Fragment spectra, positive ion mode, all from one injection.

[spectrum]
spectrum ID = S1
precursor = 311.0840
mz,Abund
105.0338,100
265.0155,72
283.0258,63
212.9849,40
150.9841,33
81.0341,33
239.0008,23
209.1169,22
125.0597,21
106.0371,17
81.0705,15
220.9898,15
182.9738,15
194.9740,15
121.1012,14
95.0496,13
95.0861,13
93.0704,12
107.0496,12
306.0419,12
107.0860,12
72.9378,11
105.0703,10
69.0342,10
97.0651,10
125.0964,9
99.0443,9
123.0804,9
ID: Small ions: 125.0597 C7H9O2+, 107.0860 C8H11+, 107.0496 C7H7O+, 105.0703 C8H9+, 99.0443 C5H7O2+, 97.0651 C6H9O+, 95.0496 C6H7O+, 93.0704 C7H9+. Elutes at 216 s.

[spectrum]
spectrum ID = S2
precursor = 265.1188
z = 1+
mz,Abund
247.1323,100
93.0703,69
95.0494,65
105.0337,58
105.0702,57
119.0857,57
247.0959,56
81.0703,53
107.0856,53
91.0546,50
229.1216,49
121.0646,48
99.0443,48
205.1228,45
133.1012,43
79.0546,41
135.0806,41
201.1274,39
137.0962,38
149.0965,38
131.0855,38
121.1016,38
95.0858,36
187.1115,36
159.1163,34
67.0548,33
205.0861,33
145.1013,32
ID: The ion is C13H17N2O4+. A better scan would help confirm this. Elutes at 216 s.
Peaks: 205.0861 = C12H13O3+ loss of CH4N2O; 159.1163 = C12H15+; 149.0965 = C10H13O+; 145.1013 = C11H13+; 137.0962 = C9H13O+; 135.0806 = C9H11O+; 133.1012 = C10H13+; 131.0855 = C10H11+; 121.1016 = C9H13+; 121.0646 = C8H9O+; 119.0857 = C9H11+; 107.0856 = C8H11+; 105.0702 = C8H9+; 105.0337 = C7H5O+; 99.0443 = C5H7O2+; 95.0858 = C7H11+; 95.0494 = C6H7O+; 93.0703 = C7H9+; 91.0546 = C7H7+; 81.0703 = C6H9+; 79.0546 = C6H7+; 67.0548 = C5H7+

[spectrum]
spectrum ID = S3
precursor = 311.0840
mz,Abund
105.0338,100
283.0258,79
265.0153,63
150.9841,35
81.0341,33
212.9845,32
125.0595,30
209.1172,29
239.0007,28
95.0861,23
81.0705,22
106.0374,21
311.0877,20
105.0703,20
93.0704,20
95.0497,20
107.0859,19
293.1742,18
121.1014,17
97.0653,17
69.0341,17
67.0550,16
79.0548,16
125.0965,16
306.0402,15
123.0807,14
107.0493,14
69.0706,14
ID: Small ions: 125.0595 C7H9O2+, 107.0859 C8H11+, 107.0493 C7H7O+, 105.0703 C8H9+, 97.0653 C6H9O+, 95.0497 C6H7O+, 93.0704 C7H9+, 79.0548 C6H7+. Elutes at 217 s.

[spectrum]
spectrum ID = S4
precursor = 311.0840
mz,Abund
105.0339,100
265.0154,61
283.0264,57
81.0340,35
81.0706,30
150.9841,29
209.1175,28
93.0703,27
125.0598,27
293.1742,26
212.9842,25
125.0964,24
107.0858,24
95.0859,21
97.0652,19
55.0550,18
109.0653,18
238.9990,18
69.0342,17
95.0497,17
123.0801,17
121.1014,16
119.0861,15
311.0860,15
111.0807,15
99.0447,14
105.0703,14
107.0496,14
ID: Small ions: 125.0598 C7H9O2+, 119.0861 C9H11+, 111.0807 C7H11O+, 109.0653 C7H9O+, 107.0858 C8H11+, 107.0496 C7H7O+, 105.0703 C8H9+, 97.0652 C6H9O+, 95.0859 C7H11+, 93.0703 C7H9+. Elutes at 217 s.

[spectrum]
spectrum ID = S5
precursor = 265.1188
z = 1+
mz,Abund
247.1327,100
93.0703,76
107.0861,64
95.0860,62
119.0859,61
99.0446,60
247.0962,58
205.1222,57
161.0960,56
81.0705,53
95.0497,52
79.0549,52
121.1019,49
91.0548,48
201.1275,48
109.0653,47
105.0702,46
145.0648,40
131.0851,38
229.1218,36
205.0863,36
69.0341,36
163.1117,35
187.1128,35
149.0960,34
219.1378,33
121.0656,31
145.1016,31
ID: The ion is C13H17N2O4+. A better scan would help confirm this. Elutes at 218 s.
Peaks: 205.0863 = C12H13O3+ loss of CH4N2O; 163.1117 = C11H15O+; 161.0960 = C11H13O+; 149.0960 = C10H13O+; 145.1016 = C11H13+; 145.0648 = C10H9O+; 131.0851 = C10H11+; 121.1019 = C9H13+; 121.0656 = C8H9O+; 119.0859 = C9H11+; 109.0653 = C7H9O+; 107.0861 = C8H11+; 105.0702 = C8H9+; 99.0446 = C5H7O2+; 95.0860 = C7H11+; 95.0497 = C6H7O+; 93.0703 = C7H9+; 91.0548 = C7H7+; 81.0705 = C6H9+; 79.0549 = C6H7+; 69.0341 = C4H5O+

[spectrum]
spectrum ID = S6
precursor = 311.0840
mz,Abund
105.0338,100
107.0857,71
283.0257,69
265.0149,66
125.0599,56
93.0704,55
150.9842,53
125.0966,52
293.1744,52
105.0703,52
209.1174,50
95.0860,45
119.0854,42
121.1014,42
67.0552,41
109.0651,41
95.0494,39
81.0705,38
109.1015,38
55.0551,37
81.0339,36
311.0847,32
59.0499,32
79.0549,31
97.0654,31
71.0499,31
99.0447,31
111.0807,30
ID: Small ions: 125.0599 C7H9O2+, 119.0854 C9H11+, 111.0807 C7H11O+, 109.1015 C8H13+, 109.0651 C7H9O+, 107.0857 C8H11+, 105.0703 C8H9+, 95.0860 C7H11+, 95.0494 C6H7O+, 93.0704 C7H9+, 81.0339 C5H5O+. Elutes at 218 s.

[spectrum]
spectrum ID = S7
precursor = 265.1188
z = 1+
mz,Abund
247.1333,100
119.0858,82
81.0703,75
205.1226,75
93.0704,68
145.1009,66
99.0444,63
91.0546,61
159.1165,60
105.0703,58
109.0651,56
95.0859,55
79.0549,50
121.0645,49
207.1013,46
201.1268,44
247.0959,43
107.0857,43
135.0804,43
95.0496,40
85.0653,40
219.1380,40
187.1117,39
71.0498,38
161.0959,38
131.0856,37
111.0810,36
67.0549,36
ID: Likely formula C13H16N2O4 ([M+H]+, ion C13H17N2O4+). A better scan would help confirm this. Elutes at 218 s.
Peaks: 207.1013 = C12H15O3+ loss of CH2N2O; 161.0959 = C11H13O+; 159.1165 = C12H15+; 145.1009 = C11H13+; 135.0804 = C9H11O+; 131.0856 = C10H11+; 121.0645 = C8H9O+; 119.0858 = C9H11+; 111.0810 = C7H11O+; 109.0651 = C7H9O+; 107.0857 = C8H11+; 105.0703 = C8H9+; 99.0444 = C5H7O2+; 95.0859 = C7H11+; 95.0496 = C6H7O+; 93.0704 = C7H9+; 91.0546 = C7H7+; 85.0653 = C5H9O+; 81.0703 = C6H9+; 79.0549 = C6H7+; 71.0498 = C4H7O+; 67.0549 = C5H7+

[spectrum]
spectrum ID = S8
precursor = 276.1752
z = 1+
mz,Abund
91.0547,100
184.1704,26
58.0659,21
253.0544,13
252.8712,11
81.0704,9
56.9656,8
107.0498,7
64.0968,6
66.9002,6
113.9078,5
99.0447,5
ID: The ion is C20H22N+. A better scan would help confirm this. Elutes at 218 s.
Peaks: 91.0547 = C7H7+; 81.0704 = C6H9+; 58.0659 = C3H8N+

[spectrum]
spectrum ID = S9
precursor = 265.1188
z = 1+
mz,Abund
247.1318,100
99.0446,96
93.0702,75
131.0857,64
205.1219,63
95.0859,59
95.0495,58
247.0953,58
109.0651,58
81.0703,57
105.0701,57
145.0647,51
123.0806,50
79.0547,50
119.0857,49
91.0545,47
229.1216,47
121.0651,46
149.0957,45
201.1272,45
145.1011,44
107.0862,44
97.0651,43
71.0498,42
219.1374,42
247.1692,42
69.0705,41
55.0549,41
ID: The ion is C13H17N2O4+. A better scan would help confirm this. Elutes at 219 s.
Peaks: 149.0957 = C10H13O+; 145.1011 = C11H13+; 145.0647 = C10H9O+; 131.0857 = C10H11+; 123.0806 = C8H11O+; 121.0651 = C8H9O+; 119.0857 = C9H11+; 109.0651 = C7H9O+; 107.0862 = C8H11+; 105.0701 = C8H9+; 99.0446 = C5H7O2+; 97.0651 = C6H9O+; 95.0859 = C7H11+; 95.0495 = C6H7O+; 93.0702 = C7H9+; 91.0545 = C7H7+; 81.0703 = C6H9+; 79.0547 = C6H7+; 71.0498 = C4H7O+; 69.0705 = C5H9+; 55.0549 = C4H7+

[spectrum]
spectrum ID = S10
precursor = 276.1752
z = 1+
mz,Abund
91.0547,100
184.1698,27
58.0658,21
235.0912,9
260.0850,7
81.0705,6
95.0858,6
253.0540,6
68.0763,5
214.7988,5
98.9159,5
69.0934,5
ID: The ion is C20H22N+. A better scan would help confirm this. Elutes at 219 s.
Peaks: 95.0858 = C7H11+; 91.0547 = C7H7+; 81.0705 = C6H9+; 58.0658 = C3H8N+

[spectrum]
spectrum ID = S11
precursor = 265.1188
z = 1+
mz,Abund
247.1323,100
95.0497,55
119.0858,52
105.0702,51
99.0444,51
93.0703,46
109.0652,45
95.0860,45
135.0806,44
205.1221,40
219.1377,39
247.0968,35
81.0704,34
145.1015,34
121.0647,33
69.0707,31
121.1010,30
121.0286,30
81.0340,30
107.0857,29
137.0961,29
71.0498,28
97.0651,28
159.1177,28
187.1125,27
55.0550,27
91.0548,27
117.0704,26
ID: The ion is C13H17N2O4+. A better scan would help confirm this. Elutes at 220 s.
Peaks: 159.1177 = C12H15+; 145.1015 = C11H13+; 137.0961 = C9H13O+; 135.0806 = C9H11O+; 121.1010 = C9H13+; 121.0647 = C8H9O+; 121.0286 = C7H5O2+; 119.0858 = C9H11+; 117.0704 = C9H9+; 109.0652 = C7H9O+; 107.0857 = C8H11+; 105.0702 = C8H9+; 99.0444 = C5H7O2+; 97.0651 = C6H9O+; 95.0860 = C7H11+; 95.0497 = C6H7O+; 93.0703 = C7H9+; 91.0548 = C7H7+; 81.0704 = C6H9+; 81.0340 = C5H5O+; 71.0498 = C4H7O+; 69.0707 = C5H9+; 55.0550 = C4H7+

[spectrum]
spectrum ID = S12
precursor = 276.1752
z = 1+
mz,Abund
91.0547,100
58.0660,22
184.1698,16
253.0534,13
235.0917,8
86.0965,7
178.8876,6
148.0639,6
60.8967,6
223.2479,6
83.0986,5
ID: The ion is C20H22N+. A better scan would help confirm this. Elutes at 220 s.
Peaks: 91.0547 = C7H7+; 86.0965 = C5H12N+; 58.0660 = C3H8N+

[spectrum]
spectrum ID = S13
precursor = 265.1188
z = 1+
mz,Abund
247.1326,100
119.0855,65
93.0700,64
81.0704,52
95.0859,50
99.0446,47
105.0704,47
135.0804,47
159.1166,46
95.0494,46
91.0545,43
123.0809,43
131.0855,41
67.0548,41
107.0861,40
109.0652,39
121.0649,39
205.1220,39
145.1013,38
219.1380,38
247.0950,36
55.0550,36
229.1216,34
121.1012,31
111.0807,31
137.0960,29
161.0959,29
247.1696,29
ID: The ion is C13H17N2O4+. A better scan would help confirm this. Elutes at 220 s.
Peaks: 161.0959 = C11H13O+; 159.1166 = C12H15+; 145.1013 = C11H13+; 137.0960 = C9H13O+; 135.0804 = C9H11O+; 131.0855 = C10H11+; 123.0809 = C8H11O+; 121.1012 = C9H13+; 121.0649 = C8H9O+; 119.0855 = C9H11+; 111.0807 = C7H11O+; 109.0652 = C7H9O+; 107.0861 = C8H11+; 105.0704 = C8H9+; 99.0446 = C5H7O2+; 95.0859 = C7H11+; 95.0494 = C6H7O+; 93.0700 = C7H9+; 91.0545 = C7H7+; 81.0704 = C6H9+; 67.0548 = C5H7+; 55.0550 = C4H7+

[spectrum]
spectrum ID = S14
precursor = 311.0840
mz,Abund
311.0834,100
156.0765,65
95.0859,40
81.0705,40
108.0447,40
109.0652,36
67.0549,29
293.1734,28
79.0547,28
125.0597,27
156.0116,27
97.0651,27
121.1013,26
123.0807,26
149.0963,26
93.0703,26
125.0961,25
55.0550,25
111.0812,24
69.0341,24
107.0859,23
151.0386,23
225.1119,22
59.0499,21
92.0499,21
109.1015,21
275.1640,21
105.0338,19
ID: Small ions: 151.0386 C8H7O3+, 125.0597 C7H9O2+, 109.1015 C8H13+, 109.0652 C7H9O+, 108.0447 C6H6NO+, 107.0859 C8H11+, 97.0651 C6H9O+, 95.0859 C7H11+, 93.0703 C7H9+, 92.0499 C6H6N+, 79.0547 C6H7+. Elutes at 221 s.

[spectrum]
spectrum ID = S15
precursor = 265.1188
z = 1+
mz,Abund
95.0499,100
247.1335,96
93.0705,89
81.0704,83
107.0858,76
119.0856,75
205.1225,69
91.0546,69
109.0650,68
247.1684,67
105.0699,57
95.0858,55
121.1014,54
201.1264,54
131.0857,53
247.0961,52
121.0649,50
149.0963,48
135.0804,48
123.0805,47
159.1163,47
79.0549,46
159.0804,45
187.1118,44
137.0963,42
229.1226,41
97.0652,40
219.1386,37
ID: Best ion formula, uncertain: C13H17N2O4+. Elutes at 221 s.
Peaks: 159.1163 = C12H15+; 159.0804 = C11H11O+; 149.0963 = C10H13O+; 137.0963 = C9H13O+; 135.0804 = C9H11O+; 131.0857 = C10H11+; 123.0805 = C8H11O+; 121.1014 = C9H13+; 121.0649 = C8H9O+; 119.0856 = C9H11+; 109.0650 = C7H9O+; 107.0858 = C8H11+; 105.0699 = C8H9+; 97.0652 = C6H9O+; 95.0858 = C7H11+; 95.0499 = C6H7O+; 93.0705 = C7H9+; 91.0546 = C7H7+; 81.0704 = C6H9+; 79.0549 = C6H7+

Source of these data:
Source given for the study: chemicals
Acquired on: Q Exactive Plus
Preparation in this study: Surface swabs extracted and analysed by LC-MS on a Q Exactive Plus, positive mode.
Method: positive mode, Q Exactive Plus
Material: surface swab
Setting: stair handrail
Project: 06242021-swab-project- -run-by
Accession: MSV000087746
